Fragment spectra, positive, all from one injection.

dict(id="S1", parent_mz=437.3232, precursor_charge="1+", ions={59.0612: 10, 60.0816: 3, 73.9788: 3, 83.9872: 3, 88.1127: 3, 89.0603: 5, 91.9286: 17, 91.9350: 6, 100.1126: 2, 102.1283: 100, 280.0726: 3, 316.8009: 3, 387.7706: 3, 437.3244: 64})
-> Fragments with one fitting formula: 102.1283 C6H16N+, 89.0603 C4H9O2+, 59.0612 C2H7N2+. No confident formula. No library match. RT = 458 s

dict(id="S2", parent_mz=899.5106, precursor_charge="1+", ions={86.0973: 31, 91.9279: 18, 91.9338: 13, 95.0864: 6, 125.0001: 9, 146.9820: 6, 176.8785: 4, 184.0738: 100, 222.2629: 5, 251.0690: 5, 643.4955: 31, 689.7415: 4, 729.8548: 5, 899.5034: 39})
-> Fragments with one fitting formula: 95.0864 C7H11+, 86.0973 C5H12N+. No confident formula. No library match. RT = 458 s

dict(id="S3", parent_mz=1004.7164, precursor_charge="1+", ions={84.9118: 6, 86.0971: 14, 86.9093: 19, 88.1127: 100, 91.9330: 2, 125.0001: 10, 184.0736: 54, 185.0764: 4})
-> Fragments with one fitting formula: 88.1127 C5H14N+, 86.0971 C5H12N+. No confident formula. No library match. RT = 455 s

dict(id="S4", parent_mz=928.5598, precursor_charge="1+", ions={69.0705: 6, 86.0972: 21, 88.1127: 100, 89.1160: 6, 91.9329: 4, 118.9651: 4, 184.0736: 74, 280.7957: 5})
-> Fragments with one fitting formula: 88.1127 C5H14N+, 86.0972 C5H12N+, 69.0705 C5H9+. No confident formula. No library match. RT = 458 s

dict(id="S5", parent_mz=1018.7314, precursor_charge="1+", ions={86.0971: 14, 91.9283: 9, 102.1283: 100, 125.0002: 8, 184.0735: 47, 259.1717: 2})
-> Fragments with one fitting formula: 102.1283 C6H16N+, 86.0971 C5H12N+. No confident formula. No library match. RT = 456 s

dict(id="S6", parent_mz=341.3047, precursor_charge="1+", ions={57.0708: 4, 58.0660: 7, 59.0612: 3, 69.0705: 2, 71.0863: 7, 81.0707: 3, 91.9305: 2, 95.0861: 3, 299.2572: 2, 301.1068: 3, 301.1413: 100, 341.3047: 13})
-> Ion formula C21H41O3+; adduct and structure open. Much of the strong signal is not assigned to this ion. RT = 460 s

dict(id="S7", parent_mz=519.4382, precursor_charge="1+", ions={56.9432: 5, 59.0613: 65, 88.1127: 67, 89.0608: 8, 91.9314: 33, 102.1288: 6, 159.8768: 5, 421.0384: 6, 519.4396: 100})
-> Ion formula C31H60NaO4+; adduct and structure open. Another ion of the same compound would help confirm this. Much of the strong signal is not assigned to this ion. RT = 456 s

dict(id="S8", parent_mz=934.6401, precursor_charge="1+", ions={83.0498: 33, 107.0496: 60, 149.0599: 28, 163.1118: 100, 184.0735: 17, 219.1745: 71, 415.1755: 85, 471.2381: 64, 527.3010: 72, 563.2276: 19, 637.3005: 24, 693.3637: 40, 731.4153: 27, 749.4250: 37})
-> [M+NH4]+ of C56H84O10, probably CC(C)(C)c1cc(CCC(=O)OCC(CO)(COC(=O)CCc2cc(C(C)(C)C)c(O)c(C(C)(C)C)c2)COC(=O)CCc2cc(C(C)(C)C)c(O)c(C(C)(C)C)c2)cc(C(C)(C)C)c1O. RT = 460 s.
Annotated peaks: 83.0498 C5H7O+; 107.0496 C7H7O+ hydroxybenzyl; 149.0599 C9H9O2+; 163.1118 C11H15O+; 219.1745 C15H23O+ (piece *Cc1cc(C(C)(C)C)c(O)c(C(C)(C)C)c1); 415.1755 C23H27O7+; 527.3010 C31H43O7+; 637.3005 C36H45O10+; 693.3637 C40H53O10+; 749.4250 C44H61O10+ (loss of C12H27N)
Chance of each structure for C56H84O10 [M+NH4]+: CC(C)(C)c1cc(CCC(=O)OCC(CO)(COC(=O)CCc2cc(C(C)(C)C)c(O)c(C(C)(C)C)c2)COC(=O)CCc2cc(C(C)(C)C)c(O)c(C(C)(C)C)c2)cc(C(C)(C)C)c1O: 0.75; other: 0.25

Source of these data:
Species: Homo sapiens
Acquired on: Q-Exactive
Preparation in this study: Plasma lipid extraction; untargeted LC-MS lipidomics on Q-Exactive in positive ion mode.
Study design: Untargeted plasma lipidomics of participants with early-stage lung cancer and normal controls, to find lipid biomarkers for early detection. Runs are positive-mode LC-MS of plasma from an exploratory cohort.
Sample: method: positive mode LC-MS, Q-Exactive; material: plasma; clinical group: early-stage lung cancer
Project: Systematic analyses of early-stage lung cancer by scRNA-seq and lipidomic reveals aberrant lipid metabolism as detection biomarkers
